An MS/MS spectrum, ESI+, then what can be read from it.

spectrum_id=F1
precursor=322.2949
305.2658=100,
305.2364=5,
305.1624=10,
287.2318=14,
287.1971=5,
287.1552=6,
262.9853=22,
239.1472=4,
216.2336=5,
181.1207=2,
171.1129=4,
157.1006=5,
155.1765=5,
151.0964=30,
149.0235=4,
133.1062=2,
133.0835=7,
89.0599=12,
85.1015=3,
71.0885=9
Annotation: Best ion formula, uncertain: C17H40NO4+. A better scan would help confirm this. Eluted at 1.5 min.

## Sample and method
Sample: run type: pooled QC; method: positive mode QTOF lipidomics
Dataset: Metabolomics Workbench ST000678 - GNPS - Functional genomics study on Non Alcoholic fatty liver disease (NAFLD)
